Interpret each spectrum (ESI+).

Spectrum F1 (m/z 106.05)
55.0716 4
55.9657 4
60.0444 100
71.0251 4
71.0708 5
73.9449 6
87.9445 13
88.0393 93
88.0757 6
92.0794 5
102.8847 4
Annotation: Low-mass fragments fit 88.0393 C3H6NO2+, 60.0444 C2H6NO+. Formula: undetermined. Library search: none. Observed at 7.6 min.

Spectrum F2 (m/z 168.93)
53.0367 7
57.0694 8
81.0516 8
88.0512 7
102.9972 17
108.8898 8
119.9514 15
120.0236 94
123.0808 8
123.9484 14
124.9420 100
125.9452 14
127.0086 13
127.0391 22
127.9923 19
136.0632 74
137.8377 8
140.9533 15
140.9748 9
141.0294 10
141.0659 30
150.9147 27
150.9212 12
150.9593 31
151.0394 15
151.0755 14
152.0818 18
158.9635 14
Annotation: Formula: undetermined. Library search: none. Observed at 7.7 min.

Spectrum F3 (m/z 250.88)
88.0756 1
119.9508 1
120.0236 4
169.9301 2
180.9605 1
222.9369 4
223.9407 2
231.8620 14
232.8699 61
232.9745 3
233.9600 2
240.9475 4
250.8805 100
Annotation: Likely inorganic or metal-containing ion. Observed at 7.9 min.

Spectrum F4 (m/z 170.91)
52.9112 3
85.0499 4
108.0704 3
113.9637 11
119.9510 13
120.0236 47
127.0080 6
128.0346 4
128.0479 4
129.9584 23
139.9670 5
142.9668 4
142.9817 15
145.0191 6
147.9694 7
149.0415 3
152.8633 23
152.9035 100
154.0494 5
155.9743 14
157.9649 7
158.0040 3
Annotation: Likely inorganic or metal-containing ion. Observed at 7.9 min.

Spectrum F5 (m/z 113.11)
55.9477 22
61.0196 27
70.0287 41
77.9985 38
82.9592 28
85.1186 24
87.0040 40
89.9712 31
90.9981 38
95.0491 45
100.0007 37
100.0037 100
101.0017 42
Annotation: Formula: undetermined. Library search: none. Observed at 8.0 min.

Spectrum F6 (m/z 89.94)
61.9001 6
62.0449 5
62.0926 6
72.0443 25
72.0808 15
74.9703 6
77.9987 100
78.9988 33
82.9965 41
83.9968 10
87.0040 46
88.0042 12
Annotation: Formula: undetermined. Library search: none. Observed at 8.1 min.

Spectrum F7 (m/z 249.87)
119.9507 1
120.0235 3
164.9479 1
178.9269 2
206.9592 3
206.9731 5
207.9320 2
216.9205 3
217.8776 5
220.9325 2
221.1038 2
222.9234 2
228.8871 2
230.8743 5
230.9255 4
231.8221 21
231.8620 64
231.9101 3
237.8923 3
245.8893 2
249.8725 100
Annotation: Likely inorganic or metal-containing ion. Observed at 8.4 min.

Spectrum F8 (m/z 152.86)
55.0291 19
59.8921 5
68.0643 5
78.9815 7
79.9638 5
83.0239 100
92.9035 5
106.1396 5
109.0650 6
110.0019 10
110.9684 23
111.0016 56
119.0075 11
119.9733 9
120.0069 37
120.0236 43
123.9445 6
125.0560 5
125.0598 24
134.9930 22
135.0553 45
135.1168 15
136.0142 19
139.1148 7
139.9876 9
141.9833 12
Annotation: Formula: undetermined. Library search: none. Observed at 8.4 min.

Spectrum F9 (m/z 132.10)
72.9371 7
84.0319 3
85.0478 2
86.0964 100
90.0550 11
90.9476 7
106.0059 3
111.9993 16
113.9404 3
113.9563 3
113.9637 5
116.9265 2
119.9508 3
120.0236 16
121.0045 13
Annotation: Low-mass fragments fit 90.0550 C3H8NO2+, 86.0964 C5H12N+. Often a marker: 86.0964 (leucine or isoleucine immonium); isomers are possible. Formula: undetermined. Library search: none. Observed at 8.4 min.

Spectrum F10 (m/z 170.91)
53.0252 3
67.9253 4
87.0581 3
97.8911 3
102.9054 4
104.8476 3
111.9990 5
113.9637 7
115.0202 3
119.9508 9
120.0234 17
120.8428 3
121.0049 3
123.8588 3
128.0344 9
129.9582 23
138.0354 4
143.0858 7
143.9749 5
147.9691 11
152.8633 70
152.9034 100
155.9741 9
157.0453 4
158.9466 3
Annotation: Likely inorganic or metal-containing ion. Observed at 8.5 min.

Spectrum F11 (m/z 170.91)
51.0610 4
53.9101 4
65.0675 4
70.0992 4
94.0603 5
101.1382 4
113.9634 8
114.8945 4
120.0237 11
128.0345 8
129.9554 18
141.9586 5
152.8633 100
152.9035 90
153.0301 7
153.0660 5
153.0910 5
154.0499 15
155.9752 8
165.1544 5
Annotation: Likely inorganic or metal-containing ion. A better scan would help confirm this. Observed at 9.0 min.

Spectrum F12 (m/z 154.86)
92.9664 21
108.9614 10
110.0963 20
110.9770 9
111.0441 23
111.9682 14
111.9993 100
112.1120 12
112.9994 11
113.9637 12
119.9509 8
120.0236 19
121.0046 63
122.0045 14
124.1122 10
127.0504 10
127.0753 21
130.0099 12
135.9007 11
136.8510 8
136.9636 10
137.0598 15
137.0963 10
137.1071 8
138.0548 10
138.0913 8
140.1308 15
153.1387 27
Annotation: Formula: undetermined. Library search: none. Observed at 9.2 min.

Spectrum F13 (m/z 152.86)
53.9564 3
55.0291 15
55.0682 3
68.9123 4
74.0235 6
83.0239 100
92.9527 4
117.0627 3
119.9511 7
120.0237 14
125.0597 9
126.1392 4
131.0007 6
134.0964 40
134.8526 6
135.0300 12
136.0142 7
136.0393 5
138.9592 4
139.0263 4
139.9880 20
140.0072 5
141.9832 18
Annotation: Formula: undetermined. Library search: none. Observed at 9.2 min.

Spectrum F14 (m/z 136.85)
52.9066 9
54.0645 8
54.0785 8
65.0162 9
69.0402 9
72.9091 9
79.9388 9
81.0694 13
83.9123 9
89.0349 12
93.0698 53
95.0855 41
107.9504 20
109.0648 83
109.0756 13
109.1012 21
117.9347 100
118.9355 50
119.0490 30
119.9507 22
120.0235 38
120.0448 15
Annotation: Formula: undetermined. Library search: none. Observed at 9.2 min.

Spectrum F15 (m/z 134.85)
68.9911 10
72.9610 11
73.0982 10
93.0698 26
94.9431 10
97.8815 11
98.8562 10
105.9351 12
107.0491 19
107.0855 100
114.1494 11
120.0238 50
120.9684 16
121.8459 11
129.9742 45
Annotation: Formula: undetermined. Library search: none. Observed at 9.4 min.

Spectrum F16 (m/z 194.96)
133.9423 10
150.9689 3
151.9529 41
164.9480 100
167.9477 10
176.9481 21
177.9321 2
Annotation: Likely inorganic or metal-containing ion. Observed at 9.4 min.

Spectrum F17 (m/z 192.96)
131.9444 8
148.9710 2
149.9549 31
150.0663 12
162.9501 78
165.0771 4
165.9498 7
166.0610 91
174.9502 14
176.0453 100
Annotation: Formula: undetermined. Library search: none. Observed at 9.5 min.

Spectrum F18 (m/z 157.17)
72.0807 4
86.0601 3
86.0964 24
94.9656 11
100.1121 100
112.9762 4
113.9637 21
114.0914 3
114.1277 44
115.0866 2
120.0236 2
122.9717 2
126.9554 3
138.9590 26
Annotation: Low-mass fragments fit 114.1277 C7H16N+, 100.1121 C6H14N+, 86.0964 C5H12N+. Often a marker: 86.0964 (leucine or isoleucine immonium); isomers are possible. Formula: undetermined. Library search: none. Observed at 9.5 min.

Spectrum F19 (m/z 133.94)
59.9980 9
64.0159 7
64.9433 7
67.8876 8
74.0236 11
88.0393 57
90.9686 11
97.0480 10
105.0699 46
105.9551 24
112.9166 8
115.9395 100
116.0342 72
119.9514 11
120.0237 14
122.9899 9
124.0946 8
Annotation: Formula: undetermined. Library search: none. Observed at 9.5 min.

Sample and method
Source given for the study: environmental samples
Acquired on: LTQ Orbitrap Velos Pro
Study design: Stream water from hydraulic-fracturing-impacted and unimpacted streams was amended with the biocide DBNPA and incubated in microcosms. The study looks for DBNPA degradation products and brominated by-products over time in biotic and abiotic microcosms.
Sample: health: hydraulic fracturing impacted; treatment: DBNPA biocide; time: day 14; microcosm type: abiotic; setting: Alex Branch stream; material: stream water
Study: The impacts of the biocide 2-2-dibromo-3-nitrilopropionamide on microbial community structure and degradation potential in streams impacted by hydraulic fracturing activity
